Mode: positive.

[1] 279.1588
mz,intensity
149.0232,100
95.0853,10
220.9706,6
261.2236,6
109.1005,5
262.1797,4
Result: Likely formula C16H22O4 ([M+H]+, ion C16H23O4+). Likely class: Benzene and substituted derivatives. Confidence 0.94. Elutes at 3.4 min.
Possible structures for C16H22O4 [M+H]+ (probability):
  Dibutyl phthalate, CCCCOC(=O)c1ccccc1C(=O)OCCCC, p=30%
  Diisobutyl phthalate, CC(C)COC(=O)c1ccccc1C(=O)OCC(C)C, p=11%
  MEHP, CCCCC(CC)COC(=O)c1ccccc1C(=O)O, p=8%
  Octyl hydrogen phthalate, CCCCCCCCOC(=O)c1ccccc1C(=O)O, p=5%
  other, p=46%
Peak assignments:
  95.0853: C7H11+
  109.1005: C8H13+
  149.0232: C8H5O3+

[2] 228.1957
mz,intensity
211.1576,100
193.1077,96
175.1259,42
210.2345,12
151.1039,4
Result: Composition C13H26NO2+; not identified further. This scan alone may not settle the call. Some main peaks are unassigned, so the spectrum may be mixed. Elutes at 3.5 min.

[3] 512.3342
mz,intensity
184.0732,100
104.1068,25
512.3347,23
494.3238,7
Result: A weak lead: LPC 16:0;O, C24H50NO8P, [M+H]+. Confidence 0.99. Elutes at 3.5 min.
Peak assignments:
  104.1068: C5H14NO+
  184.0732: C5H15NO4P+
  494.3238: C24H49NO7P+
  512.3347: C24H51NO8P+ precursor

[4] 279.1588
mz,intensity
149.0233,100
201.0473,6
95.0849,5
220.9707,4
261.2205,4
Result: [M+H]+ of C16H22O4; a weak lead is Dibutyl phthalate, CCCCOC(=O)c1ccccc1C(=O)OCCCC or something close to it. Likely class: Benzene and substituted derivatives. Confidence 0.51. Elutes at 3.6 min.
Possible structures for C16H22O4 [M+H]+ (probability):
  Dibutyl phthalate, CCCCOC(=O)c1ccccc1C(=O)OCCCC, p=51%
  Diisobutyl phthalate, CC(C)COC(=O)c1ccccc1C(=O)OCC(C)C, p=7%
  MEHP, CCCCC(CC)COC(=O)c1ccccc1C(=O)O, p=5%
  other, p=37%
Peak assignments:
  95.0849: C7H11+
  149.0233: C8H5O3+

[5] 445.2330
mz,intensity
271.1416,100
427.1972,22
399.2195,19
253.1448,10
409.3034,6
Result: Ion formula probably C25H29N6O2+. Confidence 0.61. Elutes at 3.6 min.
Possible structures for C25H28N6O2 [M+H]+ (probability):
  Cc1ccc(C)c2[nH]c(=O)c(C(c3nnnn3CCc3ccccc3)N3CCOCC3)cc12, p=38%
  other, p=62%
Peak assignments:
  253.1448: C15H17N4+
  271.1416: C14H17N5O+•

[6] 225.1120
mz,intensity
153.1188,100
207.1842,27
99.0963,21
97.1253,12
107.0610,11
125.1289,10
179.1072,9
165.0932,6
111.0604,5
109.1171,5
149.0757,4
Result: Composition C12H17O4+; not identified further. This scan alone may not settle the call. Some main peaks are unassigned, so the spectrum may be mixed. Elutes at 3.7 min.

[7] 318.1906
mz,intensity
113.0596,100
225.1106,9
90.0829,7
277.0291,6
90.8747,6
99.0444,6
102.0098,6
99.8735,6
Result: Likely formula C15H24O6 ([M+NH4]+, ion C15H28NO6+). This scan alone may not settle the call. Confidence 0.87. Elutes at 3.7 min.
Peak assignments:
  99.0444: C5H7O2+
  113.0596: C6H9O2+

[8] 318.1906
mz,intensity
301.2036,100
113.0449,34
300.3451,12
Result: Ion formula probably C15H28NO6+. This scan alone may not settle the call. Some main peaks are unassigned, so the spectrum may be mixed. Elutes at 3.7 min.

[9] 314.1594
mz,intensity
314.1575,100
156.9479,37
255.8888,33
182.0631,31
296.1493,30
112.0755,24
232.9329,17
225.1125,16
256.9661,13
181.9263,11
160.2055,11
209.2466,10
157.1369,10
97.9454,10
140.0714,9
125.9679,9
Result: Neutral losses: H2O to 296.1493. By mass alone: 112.0755 C6H10NO+. Elutes at 3.7 min.

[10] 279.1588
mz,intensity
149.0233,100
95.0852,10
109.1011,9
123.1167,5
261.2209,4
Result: [M+H]+ of C16H22O4; a weak lead is Dibutyl phthalate, CCCCOC(=O)c1ccccc1C(=O)OCCCC or something close to it. Likely class: Benzene and substituted derivatives. Confidence 0.51. Elutes at 3.8 min.
Possible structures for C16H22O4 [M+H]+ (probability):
  Dibutyl phthalate, CCCCOC(=O)c1ccccc1C(=O)OCCCC, p=51%
  Diisobutyl phthalate, CC(C)COC(=O)c1ccccc1C(=O)OCC(C)C, p=7%
  MEHP, CCCCC(CC)COC(=O)c1ccccc1C(=O)O, p=5%
  other, p=37%
Peak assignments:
  95.0852: C7H11+
  109.1011: C8H13+
  123.1167: C9H15+
  149.0233: C8H5O3+

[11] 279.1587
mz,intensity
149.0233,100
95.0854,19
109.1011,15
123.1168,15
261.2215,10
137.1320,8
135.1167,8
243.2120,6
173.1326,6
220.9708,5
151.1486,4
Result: Likely formula C16H22O4 ([M+H]+, ion C16H23O4+). Likely class: Benzene and substituted derivatives. Confidence 0.94. Elutes at 4.0 min.
Possible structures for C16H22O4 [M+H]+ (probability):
  Dibutyl phthalate, CCCCOC(=O)c1ccccc1C(=O)OCCCC, p=30%
  Diisobutyl phthalate, CC(C)COC(=O)c1ccccc1C(=O)OCC(C)C, p=7%
  MEHP, CCCCC(CC)COC(=O)c1ccccc1C(=O)O, p=5%
  other, p=58%
Peak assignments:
  95.0854: C7H11+
  109.1011: C8H13+
  123.1168: C9H15+
  135.1167: C10H15+
  137.1320: C10H17+
  149.0233: C8H5O3+
  151.1486: C11H19+
  173.1326: C13H17+

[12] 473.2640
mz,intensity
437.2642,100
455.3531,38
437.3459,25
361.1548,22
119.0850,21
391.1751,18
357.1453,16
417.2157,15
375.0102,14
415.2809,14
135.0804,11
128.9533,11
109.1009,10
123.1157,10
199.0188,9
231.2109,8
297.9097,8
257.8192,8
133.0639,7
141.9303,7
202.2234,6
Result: By mass alone: 135.0804 C9H11O+, 119.0850 C9H11+, 109.1009 C8H13+. Elutes at 4.0 min.

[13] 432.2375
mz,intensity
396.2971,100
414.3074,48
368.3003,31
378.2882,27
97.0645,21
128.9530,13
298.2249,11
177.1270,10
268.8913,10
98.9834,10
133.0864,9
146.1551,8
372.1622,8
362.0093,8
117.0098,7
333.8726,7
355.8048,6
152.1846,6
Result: By mass alone: 133.0864 C6H13O3+, 97.0645 C6H9O+. Elutes at 4.2 min.

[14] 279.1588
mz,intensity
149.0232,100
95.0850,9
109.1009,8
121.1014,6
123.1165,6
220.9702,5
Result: [M+H]+ of C16H22O4; a weak lead is Dibutyl phthalate, CCCCOC(=O)c1ccccc1C(=O)OCCCC or something close to it. Likely class: Benzene and substituted derivatives. Confidence 0.50. Elutes at 4.3 min.
Possible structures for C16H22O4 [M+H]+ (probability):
  Dibutyl phthalate, CCCCOC(=O)c1ccccc1C(=O)OCCCC, p=50%
  Diisobutyl phthalate, CC(C)COC(=O)c1ccccc1C(=O)OCC(C)C, p=7%
  MEHP, CCCCC(CC)COC(=O)c1ccccc1C(=O)O, p=5%
  other, p=38%
Peak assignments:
  95.0850: C7H11+
  109.1009: C8H13+
  121.1014: C9H13+
  123.1165: C9H15+
  149.0232: C8H5O3+

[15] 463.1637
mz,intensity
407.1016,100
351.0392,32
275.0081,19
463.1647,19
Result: Neutral losses: C4H8 to 407.1016. Tentative formulas, best first: C21H27N4O6S+ (score 0.29, explains 100%). Elutes at 4.5 min.

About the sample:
Source: Homo sapiens
Acquired on: LTQ Velos ETD
Study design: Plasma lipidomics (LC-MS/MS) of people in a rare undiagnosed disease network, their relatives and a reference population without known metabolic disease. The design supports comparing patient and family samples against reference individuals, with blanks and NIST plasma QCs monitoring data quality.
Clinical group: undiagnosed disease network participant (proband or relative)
Material: blood plasma
Method: LC-MS/MS lipidomics positive mode
Dataset: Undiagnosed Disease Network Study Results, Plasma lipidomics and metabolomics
